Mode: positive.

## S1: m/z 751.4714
70.065(100.0) <C4H8N+>
72.081(16.4) <C4H10N+>
120.081(6.3) <C8H10N+>
136.076(24.9) <C8H10NO+>
166.087(5.7) <C9H12NO2+>
169.134(18.1) <C9H17N2O+>
181.097(4.1) <C9H13N2O2+>
197.129(10.0) <C10H17N2O2+>
233.129(8.4) <C13H17N2O2+>
261.123(9.4) <C14H17N2O3+>
263.139(8.3) <C14H19N2O3+>
-> Ion formula probably C36H63N8O9+. This scan alone may not settle the call. (p = 0.67). RT 263 s.

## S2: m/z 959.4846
70.065(99.5) <C4H8N+>
86.096(18.3) <C5H12N+>
120.081(65.0) <C8H10N+>
125.072(4.8) <C6H9N2O+>
167.082(11.6) <C8H11N2O2+>
183.149(24.5) <C10H19N2O+>
184.109(4.5)
195.077(8.9) <C9H11N2O3+>
211.145(10.4) <C11H19N2O2+>
212.103(28.8) <C9H14N3O3+>
217.098(4.3) <C12H13N2O2+>
286.174(12.1) <C9H20N9O2+>
332.125(4.3)
350.136(5.8)
959.485(100.0) <C44H67N10O14+ (precursor)>
-> Ion formula probably C44H67N10O14+. (p = 0.85). RT 263 s.

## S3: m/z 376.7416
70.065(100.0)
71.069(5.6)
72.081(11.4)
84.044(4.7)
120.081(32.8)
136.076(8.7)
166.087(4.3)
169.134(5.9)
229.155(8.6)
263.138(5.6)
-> By mass alone: 169.134 C9H17N2O+, 136.076 C8H10NO+, 120.081 C8H10N+, 72.081 C4H10N+, 70.065 C4H8N+. Often a marker: 120.081 (phenylalanine immonium), 70.065 (proline immonium); isomers are possible. Formula: undetermined. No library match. RT 263 s.

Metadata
Sample origin: Pseudomonas aeruginosa
MS platform: Q Exactive
Study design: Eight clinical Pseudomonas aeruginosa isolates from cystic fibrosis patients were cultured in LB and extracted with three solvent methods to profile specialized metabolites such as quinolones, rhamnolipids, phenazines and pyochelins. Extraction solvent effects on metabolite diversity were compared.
Sample: material: culture; health: cystic fibrosis clinical isolate; extract: ethyl acetate then methanol; medium: Lysogeny Broth (LB); strain: isolate VVP68
Data set: P aeruginosa specialized metabolome
Repository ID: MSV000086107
